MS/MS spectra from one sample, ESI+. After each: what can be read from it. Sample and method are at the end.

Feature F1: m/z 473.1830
VERY STRONG, above 70% of base peak | 293.120 [C22H15N+•] 311.130 [C20H15N4+]
MEDIUM, 10-30% | 275.109 473.185 [precursor]
WEAK, below 10% | 283.100 235.076 [C16H11O2+] 121.101 310.124 243.067 241.083 163.038 93.070 234.071 149.096
-> Tentative composition C26H25N4O5+. A better scan would help confirm this. (p = 0.75). It comes off at 5.2 min.

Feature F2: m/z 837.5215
VERY STRONG, above 70% of base peak | 221.190 [C15H25O+]
STRONG, 30-70% | 203.180 [C15H23+] 135.117 [C10H15+]
MEDIUM, 10-30% | 119.086 [C9H11+] 143.107 [C8H15O2+] 127.112 [C8H15O+] 95.086 [C7H11+] 161.133 [C12H17+] 133.101 [C10H13+] 109.102 [C8H13+] 123.117 [C9H15+] 147.117 [C11H15+] 107.086 [C8H11+]
WEAK, below 10% | 221.170
-> Ion C42H77O16+, likely [2M+H]+ of C21H38O8; structure open. This ion alone may not settle the call. (p = 0.72). It comes off at 5.2 min.

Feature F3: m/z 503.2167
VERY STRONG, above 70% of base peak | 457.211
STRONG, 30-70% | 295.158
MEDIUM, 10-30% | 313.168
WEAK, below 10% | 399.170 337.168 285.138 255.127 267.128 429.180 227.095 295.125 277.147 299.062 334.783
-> Precursor loses CH2O2 to 457.211. Candidate ion formulas, none certain: C21H35N4O8S+ (88% of fragment height). It comes off at 5.2 min.

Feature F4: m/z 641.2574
VERY STRONG, above 70% of base peak | 641.257 [precursor]
STRONG, 30-70% | 295.023
MEDIUM, 10-30% | 444.176 189.052 [C9H10NaO3+] 153.018 [C7H5O4+]
WEAK, below 10% | 521.338 334.282 303.050 [C15H11O7+] 393.233 269.043 [C13H10NaO5+] 75.017
-> Ion C32H42NaO12+, likely [M+Na]+ of C32H42O12; structure open. A better scan would help confirm this. (p = 0.89). It comes off at 5.2 min.
Structure candidates for C32H42O12 [M+Na]+, most likely first: COc1cc(C(O)C(CO)Oc2c(OC)cc(CC(CO)C(CO)Cc3cc(OC)c(O)c(OC)c3)cc2OC)ccc1O (in silico): 0.15; something else: 0.85

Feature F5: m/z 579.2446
VERY STRONG, above 70% of base peak | 117.055 [C5H9O3+]
STRONG, 30-70% | 361.164 [C20H25O6+]
MEDIUM, 10-30% | 127.039 [C6H7O3+] 201.076 [C9H13O5+] 189.091 [C12H13O2+] 219.086 [C9H15O6+] 360.157 [C20H24O6+•] 181.086 [C10H13O3+] 343.155 [C20H23O5+] 103.040 [C4H7O3+]
WEAK, below 10% | 287.055 [C15H11O6+] 139.039 [C7H7O3+] 435.202 [C23H31O8+] 271.059 [C15H11O5+]
-> Tentative composition C29H39O12+. (p = 0.63). It comes off at 5.2 min.

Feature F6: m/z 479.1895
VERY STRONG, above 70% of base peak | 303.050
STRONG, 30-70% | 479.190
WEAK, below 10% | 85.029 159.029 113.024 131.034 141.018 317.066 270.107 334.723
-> Tentative composition C22H32NaO10+. A better scan would help confirm this. It comes off at 5.3 min.

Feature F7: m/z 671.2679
VERY STRONG, above 70% of base peak | 671.268 [precursor]
STRONG, 30-70% | 444.177
MEDIUM, 10-30% | 189.052 [C9H10NaO3+]
WEAK, below 10% | 445.187 [C24H29O8+] 182.844 375.955 248.804 134.894 168.964
-> Ion C33H44NaO13+, likely [M+Na]+ of C33H44O13; structure open. A better scan would help confirm this. (p = 0.88). It comes off at 5.3 min.

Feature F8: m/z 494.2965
VERY STRONG, above 70% of base peak | 81.071 [C6H9+]
STRONG, 30-70% | 137.133 [C10H17+]
MEDIUM, 10-30% | 145.050 [C6H9O4+] 133.050 [C5H9O4+] 182.191 [C12H24N+] 85.029 [C4H5O2+] 147.044 [C9H7O2+] 97.029 [C5H5O2+] 163.039 [C9H7O3+] 163.060 [C6H11O5+] 95.086 [C7H11+] 462.256 115.040 [C5H7O3+] 332.087
-> Ion C23H44NO10+, likely [M+NH4]+ of C23H40O10; structure open. (p = 0.90). It comes off at 5.3 min.

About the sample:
Species: Betula papyrifera
Instrument: Orbitrap Fusion
Study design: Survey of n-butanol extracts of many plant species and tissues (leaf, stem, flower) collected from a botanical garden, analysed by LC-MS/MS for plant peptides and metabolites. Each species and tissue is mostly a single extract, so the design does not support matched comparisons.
Setting: botanical garden, adult live plants
Material: stem
Study: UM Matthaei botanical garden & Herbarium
Keywords: Plant peptides
MassIVE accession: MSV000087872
